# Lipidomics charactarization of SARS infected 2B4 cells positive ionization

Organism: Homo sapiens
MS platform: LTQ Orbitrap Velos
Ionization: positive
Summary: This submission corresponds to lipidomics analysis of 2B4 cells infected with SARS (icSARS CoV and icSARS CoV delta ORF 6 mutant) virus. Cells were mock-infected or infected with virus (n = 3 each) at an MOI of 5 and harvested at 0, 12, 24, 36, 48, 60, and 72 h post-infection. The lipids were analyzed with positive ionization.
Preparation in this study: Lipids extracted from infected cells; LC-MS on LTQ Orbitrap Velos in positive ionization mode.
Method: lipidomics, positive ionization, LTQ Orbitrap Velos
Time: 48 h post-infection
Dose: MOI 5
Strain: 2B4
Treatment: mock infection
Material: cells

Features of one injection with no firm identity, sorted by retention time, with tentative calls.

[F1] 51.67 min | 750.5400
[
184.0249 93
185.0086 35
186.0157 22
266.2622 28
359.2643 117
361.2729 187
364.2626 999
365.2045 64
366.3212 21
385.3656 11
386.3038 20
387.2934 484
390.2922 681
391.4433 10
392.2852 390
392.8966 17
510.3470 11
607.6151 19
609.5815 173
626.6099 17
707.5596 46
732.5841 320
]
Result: Composition C43H77NO7P+; not identified further. Class: Glycerophospholipids. A better scan would help confirm this. Confidence 0.92.
Peak formulas, by exact mass: 361.2729 C23H37O3+ | 364.2626 C25H34NO+

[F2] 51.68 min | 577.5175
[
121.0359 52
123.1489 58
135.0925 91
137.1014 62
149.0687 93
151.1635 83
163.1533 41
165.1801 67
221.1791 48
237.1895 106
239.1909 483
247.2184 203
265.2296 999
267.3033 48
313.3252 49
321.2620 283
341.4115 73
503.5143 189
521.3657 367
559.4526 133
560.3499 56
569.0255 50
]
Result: Composition C37H69O4+; not identified further. A better scan would help confirm this. Much of the strong signal is not assigned to this ion.

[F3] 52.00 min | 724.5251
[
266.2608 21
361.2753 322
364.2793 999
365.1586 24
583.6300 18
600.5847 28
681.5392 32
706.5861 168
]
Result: Ion formula probably C41H75NO7P+. A better scan would help confirm this.

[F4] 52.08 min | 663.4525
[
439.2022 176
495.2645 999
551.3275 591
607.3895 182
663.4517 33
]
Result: Likely Tris(2,4-di-tert-butylphenyl)phosphate, CC(C)(C)c1ccc(OP(=O)(Oc2ccc(C(C)(C)C)cc2C(C)(C)C)Oc2ccc(C(C)(C)C)cc2C(C)(C)C)c(C(C)(C)C)c1 or a close isomer (C42H63O4P, [M+H]+). Class: Organic phosphoric acids and derivatives. Confidence 0.75.
Peak formulas, by exact mass: 439.2022 C26H32O4P+ | 495.2645 C30H40O4P+ | 551.3275 C34H48O4P+ | 607.3895 C38H56O4P+ | 663.4517 C42H64O4P+ (precursor)
Chance of each structure for C42H63O4P [M+H]+: Tris(2,4-di-tert-butylphenyl)phosphate, CC(C)(C)c1ccc(OP(=O)(Oc2ccc(C(C)(C)C)cc2C(C)(C)C)Oc2ccc(C(C)(C)C)cc2C(C)(C)C)c(C(C)(C)C)c1: 0.40 | tris(3,5-ditert-butylphenyl) phosphate, CC(C)(C)c1cc(OP(=O)(Oc2cc(C(C)(C)C)cc(C(C)(C)C)c2)Oc2cc(C(C)(C)C)cc(C(C)(C)C)c2)cc(C(C)(C)C)c1: 0.04 | not listed: 0.56

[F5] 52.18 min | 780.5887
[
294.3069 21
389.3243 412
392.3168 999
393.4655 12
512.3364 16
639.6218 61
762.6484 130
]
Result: Composition C45H83NO7P+; not identified further. Class: Glycerophospholipids. A better scan would help confirm this. Confidence 0.94.
Peak formulas, by exact mass: 392.3168 C24H42NO3+

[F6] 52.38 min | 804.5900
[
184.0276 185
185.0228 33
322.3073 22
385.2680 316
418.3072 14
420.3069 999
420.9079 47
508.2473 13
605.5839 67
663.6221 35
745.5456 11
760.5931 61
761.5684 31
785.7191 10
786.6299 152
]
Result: Ion formula probably C47H83NO7P+.

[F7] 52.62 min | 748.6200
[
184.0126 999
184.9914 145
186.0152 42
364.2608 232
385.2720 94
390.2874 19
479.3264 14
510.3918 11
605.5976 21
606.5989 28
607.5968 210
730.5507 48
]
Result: Likely the lipid PE O-37:0 (C42H86NO7P, [M+H]+). A better scan would help confirm this. Confidence 0.77.
Peak formulas, by exact mass: 364.2608 C18H39NO4P+

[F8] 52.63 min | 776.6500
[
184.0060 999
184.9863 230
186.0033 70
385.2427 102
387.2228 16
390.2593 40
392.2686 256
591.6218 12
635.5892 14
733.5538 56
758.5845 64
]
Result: Ion formula probably C44H91NO7P+. A better scan would help confirm this.
